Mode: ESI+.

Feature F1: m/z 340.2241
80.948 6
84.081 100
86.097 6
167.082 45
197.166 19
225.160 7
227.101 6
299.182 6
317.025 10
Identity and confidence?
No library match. Ranked ion formulas (unconfirmed): C17H30N3O4+ (60% of fragment height). Low-mass fragments fit 86.097 C5H12N+, 84.081 C5H10N+. Commonly read as 84.081 (lysine or pipecolate immonium), though other structures fit. Retention 140 s.

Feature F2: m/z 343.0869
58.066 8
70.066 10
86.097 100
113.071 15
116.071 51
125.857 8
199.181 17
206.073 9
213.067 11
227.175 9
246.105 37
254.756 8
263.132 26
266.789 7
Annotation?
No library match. No formula scored well. Low-mass fragments fit 116.071 C5H10NO2+, 113.071 C5H9N2O+, 86.097 C5H12N+, 70.066 C4H8N+, 58.066 C3H8N+. Commonly read as 86.097 (leucine or isoleucine immonium), though other structures fit. Retention 147 s.

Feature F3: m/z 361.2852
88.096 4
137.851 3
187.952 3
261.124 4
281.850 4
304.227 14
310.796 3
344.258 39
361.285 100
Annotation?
Ion formula probably C22H37N2O2+. Estimated probability 0.88. Retention 154 s.

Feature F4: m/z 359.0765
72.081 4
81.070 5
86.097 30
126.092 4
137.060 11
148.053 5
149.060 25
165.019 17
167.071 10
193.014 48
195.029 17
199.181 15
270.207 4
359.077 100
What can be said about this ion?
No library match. No formula scored well. Low-mass fragments fit 167.071 C9H11O3+, 126.092 C7H12NO+, 86.097 C5H12N+, 81.070 C6H9+, 72.081 C4H10N+. Commonly read as 86.097 (leucine or isoleucine immonium), though other structures fit. Retention 184 s.

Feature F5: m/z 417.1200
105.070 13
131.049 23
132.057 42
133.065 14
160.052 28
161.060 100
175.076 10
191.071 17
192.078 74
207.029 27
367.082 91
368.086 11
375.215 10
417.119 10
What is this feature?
[M+H]+ of C21H20O9; a weak lead is Cleomiscosin C, COc1cc(C2Oc3c(OC)cc4ccc(=O)oc4c3OC2CO)cc(OC)c1O or something close to it. Likely class: Coumarinolignans. Estimated probability 0.52. Retention 232 s.
Possible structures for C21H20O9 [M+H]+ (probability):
- Cleomiscosin C, COc1cc(C2Oc3c(OC)cc4ccc(=O)oc4c3OC2CO)cc(OC)c1O, p=23%
- Clemiscosin D, COc1cc(C2Oc3c(c(OC)cc4ccc(=O)oc34)OC2CO)cc(OC)c1O, p=10%
- Aleuritin, COc1cc(C2Oc3c(OC)cc4oc(=O)ccc4c3OC2CO)cc(OC)c1O, p=4%
- not listed, p=63%

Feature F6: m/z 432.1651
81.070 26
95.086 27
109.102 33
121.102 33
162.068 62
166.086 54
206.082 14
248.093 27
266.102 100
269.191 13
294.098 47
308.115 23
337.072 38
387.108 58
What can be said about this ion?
Ion formula probably C22H26NO8+. Estimated probability 0.79. Retention 235 s.

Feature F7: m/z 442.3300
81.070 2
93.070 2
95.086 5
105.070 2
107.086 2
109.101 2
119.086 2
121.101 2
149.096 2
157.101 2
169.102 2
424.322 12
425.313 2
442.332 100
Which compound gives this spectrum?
Ion formula probably C28H44NO3+. A better scan would help confirm this. Estimated probability 0.66. Retention 269 s.

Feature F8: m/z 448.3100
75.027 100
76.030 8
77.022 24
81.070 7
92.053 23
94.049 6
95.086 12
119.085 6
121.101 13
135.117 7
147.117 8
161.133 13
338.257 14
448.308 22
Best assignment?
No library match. Ranked ion formulas (unconfirmed): C23H46NO5S+ (75% of fragment height). Low-mass fragments fit 161.133 C12H17+, 147.117 C11H15+, 135.117 C10H15+, 121.101 C9H13+, 119.085 C9H11+, 95.086 C7H11+, 81.070 C6H9+. Retention 285 s.

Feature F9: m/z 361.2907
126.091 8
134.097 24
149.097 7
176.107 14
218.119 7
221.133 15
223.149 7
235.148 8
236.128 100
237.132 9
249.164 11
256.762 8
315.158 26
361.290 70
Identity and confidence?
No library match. No formula scored well. Low-mass fragments fit 149.097 C10H13O+, 134.097 C9H12N+. Retention 285 s.

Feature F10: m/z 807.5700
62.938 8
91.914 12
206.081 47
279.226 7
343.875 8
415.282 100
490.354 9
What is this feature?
Ion formula probably C48H80NaO8+. A better scan would help confirm this. Estimated probability 0.87. Retention 309 s.

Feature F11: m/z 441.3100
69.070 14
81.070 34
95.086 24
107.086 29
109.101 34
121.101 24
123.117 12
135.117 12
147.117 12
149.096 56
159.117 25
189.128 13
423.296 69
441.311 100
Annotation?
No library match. No formula scored well. Low-mass fragments fit 159.117 C12H15+, 149.096 C10H13O+, 121.101 C9H13+, 109.101 C8H13+, 107.086 C8H11+, 95.086 C7H11+, 81.070 C6H9+, 69.070 C5H9+. Retention 317 s.

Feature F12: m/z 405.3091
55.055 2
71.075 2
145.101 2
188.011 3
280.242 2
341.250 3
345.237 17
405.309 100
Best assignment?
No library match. No formula scored well. Low-mass fragments fit 145.101 C11H13+, 55.055 C4H7+. Retention 411 s.

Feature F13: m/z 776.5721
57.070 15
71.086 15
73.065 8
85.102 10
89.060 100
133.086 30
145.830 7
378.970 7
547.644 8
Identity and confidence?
Likely formula C38H78O14 ([M+NH4]+, ion C38H82NO14+). Likely class: Organooxygen compounds. Estimated probability 0.89. Retention 418 s.
Possible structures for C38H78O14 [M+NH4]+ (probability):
- CCCCCCCCCCCCOCCOCCOCCOCCOCCOCCOCCOCCOCCOCCOCCOCCOCCO, p=47%
- not listed, p=53%

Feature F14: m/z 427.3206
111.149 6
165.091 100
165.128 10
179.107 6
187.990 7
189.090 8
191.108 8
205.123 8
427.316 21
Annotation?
Ion formula probably C28H43O3+. Estimated probability 0.81. Retention 458 s.
Possible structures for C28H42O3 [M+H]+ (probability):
- CC(C)=CCCC(C)=CCCC(C)=CCCC(C)(O)CCC1=CC(=O)C(C)=C(C)C1=O, p=8%
- 13'-Hydroxy-gamma-tocotrienol, CC(=CCCC(C)=CCCC(C)=CCCC1(C)CCc2cc(O)c(C)c(C)c2O1)CO, p=4%
- CC(C)=CCCC(C)=CCCC(C)=CCCC(C)(O)CCC1=C(C)C(=O)C=C(C)C1=O, p=3%
- not listed, p=85%

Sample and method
Source: Rattus norvegicus
Instrument: Q Exactive
Preparation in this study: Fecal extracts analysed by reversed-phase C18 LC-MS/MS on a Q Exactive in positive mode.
Material: feces
Treatment: prebiotic diet
Setting: normal light-dark cycle
Project: ONR Primary - Rat - fecal
